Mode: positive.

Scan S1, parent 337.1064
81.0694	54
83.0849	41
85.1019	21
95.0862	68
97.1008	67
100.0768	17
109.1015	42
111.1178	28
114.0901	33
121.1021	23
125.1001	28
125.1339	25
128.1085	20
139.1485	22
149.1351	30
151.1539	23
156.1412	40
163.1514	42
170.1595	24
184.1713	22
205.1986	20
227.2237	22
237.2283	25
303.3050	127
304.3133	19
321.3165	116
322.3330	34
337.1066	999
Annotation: Best ion formula, uncertain: C18H18NaO5+. This scan alone may not settle the call. Retention time: 8.2 min.

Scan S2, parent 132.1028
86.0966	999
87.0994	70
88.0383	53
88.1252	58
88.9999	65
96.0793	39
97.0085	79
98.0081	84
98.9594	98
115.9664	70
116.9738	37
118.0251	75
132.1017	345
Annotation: Tentatively Leucine, CC(C)CC(N)C(=O)O or a related isomer (C6H13NO2, [M+H]+). Likely class: Carboxylic acids and derivatives. Retention time: 8.2 min.
Peak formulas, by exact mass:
m/z 86.0966 C5H12N+
m/z 132.1017 C6H14NO2+ precursor
Chance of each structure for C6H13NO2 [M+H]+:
Leucine, CC(C)CC(N)C(=O)O: 0.51
Isoleucine, CCC(C)C(N)C(=O)O: 0.07
something else: 0.42

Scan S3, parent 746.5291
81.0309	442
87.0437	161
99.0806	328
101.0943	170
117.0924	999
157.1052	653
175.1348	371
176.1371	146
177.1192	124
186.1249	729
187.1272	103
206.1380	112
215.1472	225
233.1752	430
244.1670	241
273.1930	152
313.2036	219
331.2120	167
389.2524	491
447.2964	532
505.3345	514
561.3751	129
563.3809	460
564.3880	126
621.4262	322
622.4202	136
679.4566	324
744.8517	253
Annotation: Small ions: 117.0924 C6H13O2+, 87.0437 C4H7O2+. Retention time: 8.2 min.

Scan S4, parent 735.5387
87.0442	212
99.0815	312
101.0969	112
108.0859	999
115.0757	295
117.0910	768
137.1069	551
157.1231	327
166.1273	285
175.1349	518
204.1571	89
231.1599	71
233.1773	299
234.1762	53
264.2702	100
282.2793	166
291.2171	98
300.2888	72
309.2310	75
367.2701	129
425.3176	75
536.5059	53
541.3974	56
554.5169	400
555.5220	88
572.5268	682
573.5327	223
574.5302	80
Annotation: Small ions: 101.0969 C6H13O+, 99.0815 C6H11O+, 87.0442 C4H7O2+. Retention time: 8.3 min.

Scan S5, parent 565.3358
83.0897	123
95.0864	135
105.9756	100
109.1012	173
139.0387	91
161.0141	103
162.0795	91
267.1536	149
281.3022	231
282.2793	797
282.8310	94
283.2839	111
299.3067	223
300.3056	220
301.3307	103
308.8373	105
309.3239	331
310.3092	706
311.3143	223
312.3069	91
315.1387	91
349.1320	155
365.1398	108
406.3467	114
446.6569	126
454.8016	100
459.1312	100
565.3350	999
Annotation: Small ions: 109.1012 C8H13+, 95.0864 C7H11+. Retention time: 8.3 min.

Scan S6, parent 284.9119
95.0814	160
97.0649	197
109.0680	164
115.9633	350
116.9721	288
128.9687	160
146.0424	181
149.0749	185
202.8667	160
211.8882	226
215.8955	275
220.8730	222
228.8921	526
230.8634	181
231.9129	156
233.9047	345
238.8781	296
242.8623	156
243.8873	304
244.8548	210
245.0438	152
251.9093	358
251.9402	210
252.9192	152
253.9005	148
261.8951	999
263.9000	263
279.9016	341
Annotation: Likely inorganic or metal-containing ion. Retention time: 8.3 min.

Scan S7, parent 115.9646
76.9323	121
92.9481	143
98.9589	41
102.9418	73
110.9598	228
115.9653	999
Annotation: Likely inorganic or metal-containing ion. Retention time: 8.3 min.

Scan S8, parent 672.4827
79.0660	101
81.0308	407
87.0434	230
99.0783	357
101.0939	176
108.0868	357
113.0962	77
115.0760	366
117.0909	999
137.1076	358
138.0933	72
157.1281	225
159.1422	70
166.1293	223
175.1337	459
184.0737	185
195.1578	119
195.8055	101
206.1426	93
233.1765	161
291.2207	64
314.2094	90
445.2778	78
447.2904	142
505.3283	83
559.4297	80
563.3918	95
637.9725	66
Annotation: Small ions: 137.1076 C8H13N2+, 115.0760 C6H11O2+. Retention time: 8.3 min.

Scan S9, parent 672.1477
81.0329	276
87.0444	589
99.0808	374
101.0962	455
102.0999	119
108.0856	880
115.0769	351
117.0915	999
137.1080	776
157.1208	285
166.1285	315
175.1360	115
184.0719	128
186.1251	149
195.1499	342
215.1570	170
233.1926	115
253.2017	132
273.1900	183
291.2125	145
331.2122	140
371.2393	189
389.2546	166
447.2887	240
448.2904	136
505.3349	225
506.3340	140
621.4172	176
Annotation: Small ions: 137.1080 C8H13N2+, 115.0769 C6H11O2+, 87.0444 C4H7O2+. Retention time: 8.3 min.

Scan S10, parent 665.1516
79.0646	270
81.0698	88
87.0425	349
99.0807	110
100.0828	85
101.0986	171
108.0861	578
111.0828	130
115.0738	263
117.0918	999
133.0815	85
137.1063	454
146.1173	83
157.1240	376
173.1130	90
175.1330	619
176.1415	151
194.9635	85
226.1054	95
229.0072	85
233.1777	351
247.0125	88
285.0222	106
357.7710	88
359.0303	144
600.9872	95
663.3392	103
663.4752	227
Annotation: Small ions: 117.0918 C6H13O2+, 81.0698 C6H9+. Retention time: 8.3 min.

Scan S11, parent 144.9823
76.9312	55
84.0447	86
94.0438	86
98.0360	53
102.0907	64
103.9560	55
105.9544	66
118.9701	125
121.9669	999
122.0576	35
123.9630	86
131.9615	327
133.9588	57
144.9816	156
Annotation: Likely inorganic or metal-containing ion. Retention time: 8.4 min.

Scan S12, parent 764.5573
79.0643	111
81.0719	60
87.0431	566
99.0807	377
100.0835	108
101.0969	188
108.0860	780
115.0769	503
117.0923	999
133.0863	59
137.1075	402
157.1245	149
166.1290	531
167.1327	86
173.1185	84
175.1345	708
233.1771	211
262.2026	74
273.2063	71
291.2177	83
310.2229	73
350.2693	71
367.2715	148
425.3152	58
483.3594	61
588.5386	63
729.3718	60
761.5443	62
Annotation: Small ions: 173.1185 C9H17O3+, 137.1075 C8H13N2+, 117.0923 C6H13O2+, 101.0969 C6H13O+. Retention time: 8.4 min.

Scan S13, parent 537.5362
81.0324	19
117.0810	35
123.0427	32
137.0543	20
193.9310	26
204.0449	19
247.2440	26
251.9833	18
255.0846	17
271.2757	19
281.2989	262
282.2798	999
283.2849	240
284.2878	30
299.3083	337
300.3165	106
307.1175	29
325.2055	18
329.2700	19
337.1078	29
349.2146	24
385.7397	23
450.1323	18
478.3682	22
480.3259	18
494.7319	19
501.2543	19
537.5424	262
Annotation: Tentatively N-[2-(hexadecanoylamino)ethyl]hexadecanamide, CCCCCCCCCCCCCCCC(=O)NCCNC(=O)CCCCCCCCCCCCCCC or a related isomer (C34H68N2O2, [M+H]+). Likely class: Fatty Acyls. This scan alone may not settle the call. Retention time: 8.5 min.
Peak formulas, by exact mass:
m/z 282.2798 C18H36NO+
m/z 299.3083 C18H39N2O+
m/z 537.5424 C34H69N2O2+ precursor
Chance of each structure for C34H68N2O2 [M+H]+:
N-[2-(hexadecanoylamino)ethyl]hexadecanamide, CCCCCCCCCCCCCCCC(=O)NCCNC(=O)CCCCCCCCCCCCCCC: 0.63
something else: 0.37

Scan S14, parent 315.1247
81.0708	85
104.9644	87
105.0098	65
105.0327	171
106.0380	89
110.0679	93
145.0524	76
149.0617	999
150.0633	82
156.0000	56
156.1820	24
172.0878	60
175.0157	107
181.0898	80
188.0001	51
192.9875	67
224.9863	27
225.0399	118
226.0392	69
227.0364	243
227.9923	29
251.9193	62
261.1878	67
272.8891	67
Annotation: The ion is C18H19O5+. This scan alone may not settle the call. Much of the strong signal is not assigned to this ion. Retention time: 8.5 min.

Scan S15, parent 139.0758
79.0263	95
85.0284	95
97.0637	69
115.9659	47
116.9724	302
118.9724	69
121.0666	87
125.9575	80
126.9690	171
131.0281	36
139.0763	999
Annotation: C8H11O2+; most likely C8H10O2 as [M+H]+. No structure assigned. Retention time: 8.6 min.

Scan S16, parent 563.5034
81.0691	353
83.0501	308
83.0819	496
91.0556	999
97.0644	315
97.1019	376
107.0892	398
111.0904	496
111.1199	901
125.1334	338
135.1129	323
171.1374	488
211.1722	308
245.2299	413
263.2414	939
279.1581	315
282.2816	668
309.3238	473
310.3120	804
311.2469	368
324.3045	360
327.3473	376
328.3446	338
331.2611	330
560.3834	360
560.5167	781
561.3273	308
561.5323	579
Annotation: Best ion formula, uncertain: C36H67O4+. This scan alone may not settle the call. Much of the strong signal is not assigned to this ion. Retention time: 8.6 min.

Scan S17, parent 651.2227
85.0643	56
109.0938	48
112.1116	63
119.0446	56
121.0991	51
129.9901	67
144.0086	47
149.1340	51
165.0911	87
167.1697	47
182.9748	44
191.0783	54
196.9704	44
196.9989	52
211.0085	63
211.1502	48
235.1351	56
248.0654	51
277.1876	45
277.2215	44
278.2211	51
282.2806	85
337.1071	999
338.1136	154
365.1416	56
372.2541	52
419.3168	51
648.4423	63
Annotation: Best ion formula, uncertain: C36H36NaO10+. Retention time: 8.6 min.
Peak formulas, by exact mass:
m/z 85.0643 C5H9O+
m/z 149.1340 C11H17+
m/z 165.0911 C10H13O2+
m/z 182.9748 CH4NaO9+
m/z 211.0085 C5H7O9+
m/z 211.1502 C16H19+
m/z 235.1351 C14H19O3+
m/z 338.1136 C18H19NaO5+•

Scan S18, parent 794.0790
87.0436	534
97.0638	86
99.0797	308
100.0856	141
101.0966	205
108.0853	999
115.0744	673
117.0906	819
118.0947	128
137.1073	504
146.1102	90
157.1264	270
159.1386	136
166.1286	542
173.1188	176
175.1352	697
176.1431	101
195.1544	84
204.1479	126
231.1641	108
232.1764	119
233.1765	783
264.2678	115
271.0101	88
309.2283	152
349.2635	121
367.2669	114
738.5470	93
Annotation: Small ions: 173.1188 C9H17O3+, 137.1073 C8H13N2+, 87.0436 C4H7O2+. Retention time: 8.6 min.

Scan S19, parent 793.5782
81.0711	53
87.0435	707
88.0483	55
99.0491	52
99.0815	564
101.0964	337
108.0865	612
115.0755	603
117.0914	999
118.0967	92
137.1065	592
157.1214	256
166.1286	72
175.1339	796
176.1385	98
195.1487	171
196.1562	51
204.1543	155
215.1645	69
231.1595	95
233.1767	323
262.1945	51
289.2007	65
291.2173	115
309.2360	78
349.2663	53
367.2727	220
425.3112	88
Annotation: Small ions: 99.0815 C6H11O+, 87.0435 C4H7O2+, 81.0711 C6H9+. Retention time: 8.6 min.

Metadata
Organism or sample type: Homo sapiens
Acquired on: maXis
Sample metadata: extract: 90% EtOH; treatment: antibiotic use within <1 week; clinical group: vaginal birth; material: stool
Dataset: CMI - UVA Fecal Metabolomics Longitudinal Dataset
Tags: CMI, GNPS, Fecal, Metabolomics
